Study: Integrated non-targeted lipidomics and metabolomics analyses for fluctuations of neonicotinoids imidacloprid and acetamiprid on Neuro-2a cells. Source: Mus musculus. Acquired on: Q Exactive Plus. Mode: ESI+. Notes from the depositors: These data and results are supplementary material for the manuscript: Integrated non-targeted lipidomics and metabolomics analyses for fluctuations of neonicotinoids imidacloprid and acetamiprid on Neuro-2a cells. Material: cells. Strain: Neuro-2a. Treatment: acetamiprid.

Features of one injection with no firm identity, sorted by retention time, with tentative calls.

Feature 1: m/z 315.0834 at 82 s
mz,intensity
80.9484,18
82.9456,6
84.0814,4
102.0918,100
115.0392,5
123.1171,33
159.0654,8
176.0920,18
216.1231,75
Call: Small ions: 115.0392 C5H7O3+, 102.0918 C5H12NO+. No confident formula. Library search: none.

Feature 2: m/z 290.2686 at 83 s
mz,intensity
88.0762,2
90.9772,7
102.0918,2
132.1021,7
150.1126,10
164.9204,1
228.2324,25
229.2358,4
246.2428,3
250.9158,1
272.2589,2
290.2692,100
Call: Tentatively decyl-tris(2-hydroxyethyl)azanium, CCCCCCCCCC[N+](CCO)(CCO)CCO or a related isomer (C16H36NO3, [M]+).
Annotated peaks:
290.2692: precursor
272.2589: C16H34NO2+ loss of H2O
246.2428: C14H32NO2+ loss of C2H4O
228.2324: C14H30NO+ loss of C2H6O2
150.1126: C6H16NO3+ loss of C10H20
132.1021: C6H14NO2+ loss of C10H22O
102.0918: C5H12NO+ loss of C11H24O2
88.0762: C4H10NO+
Chance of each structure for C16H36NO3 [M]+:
decyl-tris(2-hydroxyethyl)azanium, CCCCCCCCCC[N+](CCO)(CCO)CCO, p=0.53
other, p=0.47

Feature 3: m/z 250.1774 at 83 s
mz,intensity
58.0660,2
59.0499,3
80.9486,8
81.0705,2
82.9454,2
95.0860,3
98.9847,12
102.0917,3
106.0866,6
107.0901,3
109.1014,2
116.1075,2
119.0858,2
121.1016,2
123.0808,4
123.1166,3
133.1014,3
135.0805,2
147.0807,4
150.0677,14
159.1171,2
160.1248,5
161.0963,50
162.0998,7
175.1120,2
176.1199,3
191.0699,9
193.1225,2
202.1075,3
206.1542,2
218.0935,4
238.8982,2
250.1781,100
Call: Ion formula C13H25NNaO2+; adduct and structure open. This ion alone may not settle the call.

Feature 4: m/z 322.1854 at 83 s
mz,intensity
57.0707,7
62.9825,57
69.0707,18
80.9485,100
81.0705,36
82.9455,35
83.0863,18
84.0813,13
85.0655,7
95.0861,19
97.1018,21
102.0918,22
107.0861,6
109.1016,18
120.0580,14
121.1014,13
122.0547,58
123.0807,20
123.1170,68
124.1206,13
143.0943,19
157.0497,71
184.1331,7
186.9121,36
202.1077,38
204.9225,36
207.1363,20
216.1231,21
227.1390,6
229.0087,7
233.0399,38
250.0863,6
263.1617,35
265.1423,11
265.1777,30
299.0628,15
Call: Tentative composition C14H28NO7+. This spectrum alone may not be enough to confirm it.

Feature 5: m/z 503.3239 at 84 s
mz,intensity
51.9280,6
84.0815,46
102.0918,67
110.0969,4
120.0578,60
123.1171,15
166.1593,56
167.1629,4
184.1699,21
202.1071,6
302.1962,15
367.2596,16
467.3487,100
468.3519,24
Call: Precursor loses HCl to 467.3487. Small ions: 166.1593 C11H20N+, 102.0918 C5H12NO+, 84.0815 C5H10N+. Often a marker: 84.0815 (lysine or pipecolate immonium); isomers are possible. No confident formula. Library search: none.

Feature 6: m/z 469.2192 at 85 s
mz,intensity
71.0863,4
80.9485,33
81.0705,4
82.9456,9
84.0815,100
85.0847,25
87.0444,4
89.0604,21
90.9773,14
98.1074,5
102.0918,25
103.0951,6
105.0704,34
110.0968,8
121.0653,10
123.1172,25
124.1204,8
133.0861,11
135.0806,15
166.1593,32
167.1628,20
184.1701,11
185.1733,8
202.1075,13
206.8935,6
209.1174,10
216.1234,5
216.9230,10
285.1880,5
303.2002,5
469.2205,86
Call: Small ions: 166.1593 C11H20N+, 135.0806 C9H11O+, 133.0861 C6H13O3+, 121.0653 C8H9O+, 110.0968 C7H12N+, 105.0704 C8H9+, 102.0918 C5H12NO+, 89.0604 C4H9O2+, 84.0815 C5H10N+. Often a marker: 89.0604 (polyethylene glycol unit), 84.0815 (lysine or pipecolate immonium); isomers are possible. No confident formula. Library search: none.

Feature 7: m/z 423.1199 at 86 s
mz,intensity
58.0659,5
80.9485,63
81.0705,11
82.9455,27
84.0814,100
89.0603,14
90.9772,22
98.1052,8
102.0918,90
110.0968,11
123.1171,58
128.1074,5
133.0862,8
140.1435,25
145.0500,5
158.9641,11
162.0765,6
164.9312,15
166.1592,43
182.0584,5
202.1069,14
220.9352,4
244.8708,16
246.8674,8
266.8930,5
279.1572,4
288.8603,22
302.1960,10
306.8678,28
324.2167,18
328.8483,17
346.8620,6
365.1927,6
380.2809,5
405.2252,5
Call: Small ions: 166.1592 C11H20N+, 162.0765 C6H12NO4+, 140.1435 C9H18N+, 133.0862 C6H13O3+, 110.0968 C7H12N+, 102.0918 C5H12NO+, 89.0603 C4H9O2+, 84.0814 C5H10N+, 81.0705 C6H9+. Often a marker: 84.0814 (lysine or pipecolate immonium); isomers are possible. No confident formula. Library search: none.

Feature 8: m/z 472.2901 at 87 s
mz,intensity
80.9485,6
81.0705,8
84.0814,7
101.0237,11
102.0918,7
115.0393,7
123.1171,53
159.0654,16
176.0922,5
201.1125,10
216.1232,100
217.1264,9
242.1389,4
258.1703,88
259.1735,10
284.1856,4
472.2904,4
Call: Tentative formulas, best first: C24H42NO8+ (score 0.78, explains 80%). Assuming C24H42NO8+: main product ions: 284.1856 C15H26NO4+, 258.1703 C13H24NO4+, 242.1389 C12H20NO4+, 216.1232 C10H18NO4+, 201.1125 C10H17O4+, 176.0922 C7H14NO4+, 159.0654 C7H11O4+, 115.0393 C5H7O3+, 101.0237 C4H5O3+, 81.0705 C6H9+. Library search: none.

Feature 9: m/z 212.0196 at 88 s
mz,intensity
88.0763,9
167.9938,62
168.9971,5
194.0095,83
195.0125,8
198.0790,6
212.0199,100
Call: [M+H]+ of C9H9NOS2, probably 2-(1,3-benzothiazol-2-ylsulfanyl)ethanol, OCCSc1nc2ccccc2s1. Likely class: Benzothiazoles.
Annotated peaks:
212.0199: precursor
194.0095: C9H8NS2+ loss of H2O
167.9938: C7H6NS2+ loss of C2H4O
Chance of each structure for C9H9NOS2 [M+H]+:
2-(1,3-benzothiazol-2-ylsulfanyl)ethanol, OCCSc1nc2ccccc2s1, p=0.77
other, p=0.23

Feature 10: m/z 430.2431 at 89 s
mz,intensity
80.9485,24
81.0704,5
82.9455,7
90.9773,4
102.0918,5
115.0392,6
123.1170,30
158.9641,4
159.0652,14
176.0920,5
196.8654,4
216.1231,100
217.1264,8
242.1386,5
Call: Tentatively COC(=O)CCC(=O)OCCN1C(C)(C)CC(OC(=O)CCC(=O)OC)CC1(C)C or a related isomer (C21H35NO8, [M+H]+).
Annotated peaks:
242.1386: C12H20NO4+ loss of C9H16O4
216.1231: C10H18NO4+
176.0920: C7H14NO4+
159.0652: C7H11O4+
115.0392: C5H7O3+
102.0918: C5H12NO+
81.0704: C6H9+
Chance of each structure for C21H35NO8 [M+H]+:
COC(=O)CCC(=O)OCCN1C(C)(C)CC(OC(=O)CCC(=O)OC)CC1(C)C, p=0.27
CC1(C)CC(OC(=O)CCCC(=O)O)CC(C)(C)N1CCOC(=O)CCCC(=O)O (in silico), p=0.06
other, p=0.67

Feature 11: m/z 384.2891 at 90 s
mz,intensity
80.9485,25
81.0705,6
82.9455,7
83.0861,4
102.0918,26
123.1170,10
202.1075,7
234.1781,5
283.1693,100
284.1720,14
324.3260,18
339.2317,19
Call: Ion formula C25H38NO2+; adduct and structure open. Likely class: Benzene and substituted derivatives. This scan alone may not settle the call.
Annotated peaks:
283.1693: C19H23O2+ loss of C6H15N
102.0918: C5H12NO+
83.0861: C6H11+
81.0705: C6H9+

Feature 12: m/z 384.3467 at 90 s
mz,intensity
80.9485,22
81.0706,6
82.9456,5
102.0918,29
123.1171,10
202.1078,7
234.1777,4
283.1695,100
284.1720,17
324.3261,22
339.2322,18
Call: Ion formula C23H46NO3+; adduct and structure open. This scan alone may not settle the call. Much of the strong signal is not assigned to this ion.

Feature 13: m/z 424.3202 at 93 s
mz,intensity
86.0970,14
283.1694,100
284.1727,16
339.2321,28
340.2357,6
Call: Tentative formulas, best first: C28H42NO2+ (score 0.69, explains 60%). Assuming C28H42NO2+: peaks explained: 339.2321 C23H31O2+, 283.1694 C19H23O2+, 86.0970 C5H12N+. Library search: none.

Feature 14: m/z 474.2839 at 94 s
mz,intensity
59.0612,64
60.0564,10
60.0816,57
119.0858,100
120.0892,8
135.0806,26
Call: Small ions: 135.0806 C9H11O+, 119.0858 C9H11+. No confident formula. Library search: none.

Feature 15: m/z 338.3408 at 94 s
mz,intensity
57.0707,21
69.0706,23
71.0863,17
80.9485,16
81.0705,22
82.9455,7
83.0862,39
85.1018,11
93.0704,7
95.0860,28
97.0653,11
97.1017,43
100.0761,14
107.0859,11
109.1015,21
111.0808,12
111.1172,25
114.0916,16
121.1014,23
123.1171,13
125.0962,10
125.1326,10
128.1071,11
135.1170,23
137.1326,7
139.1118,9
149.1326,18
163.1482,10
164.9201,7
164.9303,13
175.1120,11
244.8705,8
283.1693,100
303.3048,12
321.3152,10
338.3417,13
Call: Ion formula C22H44NO+; adduct and structure open. Likely class: Fatty Acyls.
Annotated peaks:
338.3417: precursor
321.3152: C22H41O+ loss of NH3
303.3048: C22H39+ loss of H2O + NH3
163.1482: C12H19+ loss of C10H25NO
149.1326: C11H17+ loss of C11H27NO
139.1118: C9H15O+ loss of C13H29N
137.1326: C10H17+
135.1170: C10H15+
128.1071: C7H14NO+
125.1326: C9H17+
125.0962: C8H13O+
121.1014: C9H13+
114.0916: C6H12NO+
111.1172: C8H15+
111.0808: C7H11O+
109.1015: C8H13+
107.0859: C8H11+
100.0761: C5H10NO+
97.1017: C7H13+
97.0653: C6H9O+
95.0860: C7H11+
93.0704: C7H9+
85.1018: C6H13+
83.0862: C6H11+
81.0705: C6H9+
71.0863: C5H11+
69.0706: C5H9+
57.0707: C4H9+

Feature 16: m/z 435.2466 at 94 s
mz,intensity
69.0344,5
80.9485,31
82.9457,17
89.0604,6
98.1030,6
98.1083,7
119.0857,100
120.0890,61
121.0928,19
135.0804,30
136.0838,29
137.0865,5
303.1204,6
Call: Small ions: 135.0804 C9H11O+, 119.0857 C9H11+, 89.0604 C4H9O2+. No confident formula. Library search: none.
